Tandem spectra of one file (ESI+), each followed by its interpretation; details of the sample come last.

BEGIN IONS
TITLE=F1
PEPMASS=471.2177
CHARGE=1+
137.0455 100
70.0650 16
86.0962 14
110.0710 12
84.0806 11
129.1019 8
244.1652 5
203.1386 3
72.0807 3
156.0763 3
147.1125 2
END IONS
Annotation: By mass alone: 137.0455 C5H5N4O+, 129.1019 C6H13N2O+, 110.0710 C5H8N3+, 86.0962 C5H12N+, 84.0806 C5H10N+, 70.0650 C4H8N+. Often a marker: 70.0650 (proline immonium); isomers are possible. Candidate ion formulas, none certain: C19H31N6O8+, score 0.09. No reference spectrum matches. Eluted at 27 s.

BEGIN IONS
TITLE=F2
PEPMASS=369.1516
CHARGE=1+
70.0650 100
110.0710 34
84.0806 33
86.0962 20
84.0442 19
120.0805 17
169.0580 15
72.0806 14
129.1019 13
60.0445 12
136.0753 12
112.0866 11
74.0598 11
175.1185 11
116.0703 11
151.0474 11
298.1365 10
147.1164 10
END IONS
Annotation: By mass alone: 129.1019 C6H13N2O+, 120.0805 C8H10N+, 110.0710 C5H8N3+, 86.0962 C5H12N+, 84.0806 C5H10N+, 84.0442 C4H6NO+, 72.0806 C4H10N+, 70.0650 C4H8N+. Often a marker: 120.0805 (phenylalanine immonium), 110.0710 (histidine immonium), 86.0962 (leucine or isoleucine immonium); isomers are possible. No formula scored well. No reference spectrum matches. Eluted at 29 s.

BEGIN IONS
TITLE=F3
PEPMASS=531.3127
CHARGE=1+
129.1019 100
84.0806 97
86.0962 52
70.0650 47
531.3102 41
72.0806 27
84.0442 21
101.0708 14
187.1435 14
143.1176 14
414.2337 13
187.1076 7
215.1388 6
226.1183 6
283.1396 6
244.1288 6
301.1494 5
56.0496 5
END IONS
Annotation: Likely formula C23H42N6O8 ([M+H]+, ion C23H43N6O8+). Confidence 0.80. Eluted at 81 s.
Chance of each structure for C23H42N6O8 [M+H]+: CC(C)CC(NC(=O)CN)C(=O)NC(CC(=O)O)C(=O)NC(CCCCN)C(=O)NC(C(=O)O)C(C)C (in silico): 15% | something else: 85%

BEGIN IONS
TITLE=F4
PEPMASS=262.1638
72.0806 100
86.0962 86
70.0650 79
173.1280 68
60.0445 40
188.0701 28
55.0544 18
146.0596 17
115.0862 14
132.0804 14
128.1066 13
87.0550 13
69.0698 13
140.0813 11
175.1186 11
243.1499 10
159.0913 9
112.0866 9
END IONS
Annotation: Tentative composition C12H24NO5+. This spectrum alone may not be enough to confirm it. Confidence 0.55. Eluted at 81 s.

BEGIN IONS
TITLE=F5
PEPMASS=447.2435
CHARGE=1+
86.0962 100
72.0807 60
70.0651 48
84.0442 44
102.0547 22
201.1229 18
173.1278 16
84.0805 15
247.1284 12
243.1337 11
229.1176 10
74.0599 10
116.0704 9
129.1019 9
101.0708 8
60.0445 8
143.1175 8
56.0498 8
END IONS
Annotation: Fragments: 86.0962 C5H12N+, 84.0442 C4H6NO+, 72.0807 C4H10N+, 70.0651 C4H8N+. Likely formula C19H34N4O8 ([M+H]+, ion C19H35N4O8+). Confidence 0.81. Eluted at 103 s.

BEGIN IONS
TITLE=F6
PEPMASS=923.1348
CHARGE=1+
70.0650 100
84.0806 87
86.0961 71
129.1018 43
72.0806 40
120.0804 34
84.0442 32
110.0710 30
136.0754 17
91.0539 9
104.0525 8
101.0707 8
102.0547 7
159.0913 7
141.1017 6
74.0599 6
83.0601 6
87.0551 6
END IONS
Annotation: By mass alone: 129.1018 C6H13N2O+, 120.0804 C8H10N+, 110.0710 C5H8N3+, 86.0961 C5H12N+, 84.0806 C5H10N+, 84.0442 C4H6NO+, 72.0806 C4H10N+, 70.0650 C4H8N+. Often a marker: 120.0804 (phenylalanine immonium), 110.0710 (histidine immonium), 86.0961 (leucine or isoleucine immonium); isomers are possible. No formula scored well. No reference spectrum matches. Eluted at 149 s.

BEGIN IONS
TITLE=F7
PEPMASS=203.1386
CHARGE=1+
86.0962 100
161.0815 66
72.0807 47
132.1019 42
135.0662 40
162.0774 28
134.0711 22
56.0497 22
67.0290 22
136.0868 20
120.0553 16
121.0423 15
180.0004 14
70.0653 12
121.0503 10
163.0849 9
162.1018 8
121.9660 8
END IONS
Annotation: By mass alone: 132.1019 C6H14NO2+, 86.0962 C5H12N+, 72.0807 C4H10N+, 70.0653 C4H8N+, 56.0497 C3H6N+. Often a marker: 86.0962 (leucine or isoleucine immonium); isomers are possible. No formula scored well. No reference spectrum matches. Eluted at 306 s.

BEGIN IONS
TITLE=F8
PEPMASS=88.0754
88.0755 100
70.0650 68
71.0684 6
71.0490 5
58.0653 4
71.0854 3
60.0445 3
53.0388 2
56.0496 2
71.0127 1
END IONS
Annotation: Precursor loses H2O to 70.0650. Likely formula C4H9NO ([M+H]+, ion C4H10NO+). A better scan would help confirm this. Confidence 0.91. Eluted at 325 s.
Chance of each structure for C4H9NO [M+H]+: 2-(1-Aziridinyl)ethanol, OCCN1CC1: 8% | pyrrolidin-3-ol, OC1CCNC1: 4% | something else: 88%

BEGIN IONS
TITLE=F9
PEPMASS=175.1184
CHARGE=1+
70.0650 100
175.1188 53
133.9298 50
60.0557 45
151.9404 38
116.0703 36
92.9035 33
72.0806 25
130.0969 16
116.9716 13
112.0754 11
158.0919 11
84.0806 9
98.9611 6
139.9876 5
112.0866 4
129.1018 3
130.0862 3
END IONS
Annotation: Precursor loses NH3 to 158.0919, CH3NO to 130.0969. Fragment formulas: 130.0969 C5H12N3O+, 116.0703 C5H10NO2+, 72.0806 C4H10N+, 70.0650 C4H8N+. Tentatively Arginine, NC(N)=NCCCC(N)C(=O)O or a related isomer (C6H14N4O2, [M+H]+). Confidence 0.57. Eluted at 338 s.
Chance of each structure for C6H14N4O2 [M+H]+: Arginine, NC(N)=NCCCC(N)C(=O)O: 43% | something else: 57%

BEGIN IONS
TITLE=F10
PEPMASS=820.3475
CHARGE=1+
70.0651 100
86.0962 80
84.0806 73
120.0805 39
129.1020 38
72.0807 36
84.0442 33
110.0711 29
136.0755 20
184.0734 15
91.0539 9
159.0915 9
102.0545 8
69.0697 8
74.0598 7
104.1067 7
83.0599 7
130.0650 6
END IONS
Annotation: By mass alone: 129.1020 C6H13N2O+, 120.0805 C8H10N+, 110.0711 C5H8N3+, 86.0962 C5H12N+, 84.0806 C5H10N+, 84.0442 C4H6NO+, 72.0807 C4H10N+, 70.0651 C4H8N+. Often a marker: 120.0805 (phenylalanine immonium), 110.0711 (histidine immonium), 84.0806 (lysine or pipecolate immonium); isomers are possible. No formula scored well. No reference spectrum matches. Eluted at 342 s.

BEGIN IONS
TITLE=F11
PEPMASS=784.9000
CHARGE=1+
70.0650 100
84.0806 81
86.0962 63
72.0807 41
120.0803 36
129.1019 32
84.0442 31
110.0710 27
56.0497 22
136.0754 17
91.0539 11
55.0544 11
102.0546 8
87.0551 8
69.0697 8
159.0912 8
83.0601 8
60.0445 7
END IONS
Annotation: By mass alone: 129.1019 C6H13N2O+, 120.0803 C8H10N+, 110.0710 C5H8N3+, 86.0962 C5H12N+, 84.0806 C5H10N+, 84.0442 C4H6NO+, 72.0807 C4H10N+, 70.0650 C4H8N+. Often a marker: 120.0803 (phenylalanine immonium), 110.0710 (histidine immonium), 84.0806 (lysine or pipecolate immonium); isomers are possible. No formula scored well. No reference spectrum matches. Eluted at 352 s.

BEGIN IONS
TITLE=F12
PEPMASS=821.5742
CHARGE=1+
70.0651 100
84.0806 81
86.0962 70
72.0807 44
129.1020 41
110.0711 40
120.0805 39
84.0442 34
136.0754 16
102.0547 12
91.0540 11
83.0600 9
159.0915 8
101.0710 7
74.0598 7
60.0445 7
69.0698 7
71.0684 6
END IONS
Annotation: By mass alone: 129.1020 C6H13N2O+, 120.0805 C8H10N+, 110.0711 C5H8N3+, 86.0962 C5H12N+, 84.0806 C5H10N+, 84.0442 C4H6NO+, 72.0807 C4H10N+, 70.0651 C4H8N+. Often a marker: 120.0805 (phenylalanine immonium), 110.0711 (histidine immonium), 86.0962 (leucine or isoleucine immonium); isomers are possible. No formula scored well. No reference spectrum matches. Eluted at 355 s.

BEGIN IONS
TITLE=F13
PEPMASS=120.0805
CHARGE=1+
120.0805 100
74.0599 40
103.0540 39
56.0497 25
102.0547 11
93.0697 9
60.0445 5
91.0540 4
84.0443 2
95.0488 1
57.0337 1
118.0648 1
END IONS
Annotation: Precursor loses NH3 to 103.0540, HCN to 93.0697. Peaks explained: 103.0540 C8H7+, 93.0697 C7H9+, 56.0497 C3H6N+. The ion is C8H10N+. Confidence 1.00. Eluted at 359 s.

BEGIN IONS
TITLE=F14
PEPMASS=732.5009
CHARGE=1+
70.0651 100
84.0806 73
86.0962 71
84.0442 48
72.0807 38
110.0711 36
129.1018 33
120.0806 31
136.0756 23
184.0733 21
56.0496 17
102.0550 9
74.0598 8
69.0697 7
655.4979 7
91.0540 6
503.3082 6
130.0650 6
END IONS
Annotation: Fragment formulas: 110.0711 C5H8N3+, 86.0962 C5H12N+, 84.0806 C5H10N+, 84.0442 C4H6NO+, 72.0807 C4H10N+, 70.0651 C4H8N+. Tentative composition C38H66N7O7+. Confidence 0.56. Eluted at 362 s.

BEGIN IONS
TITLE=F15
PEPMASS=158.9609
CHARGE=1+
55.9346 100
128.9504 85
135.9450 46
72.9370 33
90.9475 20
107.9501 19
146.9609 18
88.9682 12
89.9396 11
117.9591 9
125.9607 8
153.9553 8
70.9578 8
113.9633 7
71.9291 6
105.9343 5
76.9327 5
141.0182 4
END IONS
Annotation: Reads as inorganic or metal-containing ion. Confidence 0.80. Eluted at 450 s.

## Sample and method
Organism or sample type: Mus musculus
MS platform: Q Exactive
Study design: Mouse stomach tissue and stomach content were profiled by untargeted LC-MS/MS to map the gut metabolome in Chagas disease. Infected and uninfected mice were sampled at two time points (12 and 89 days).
Health: uninfected
Material: stomach tissue
Method: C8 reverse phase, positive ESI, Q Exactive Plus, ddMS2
Time: 12 days
Stomach position: left
Dataset: Mice GIMap Stomach Positive
MassIVE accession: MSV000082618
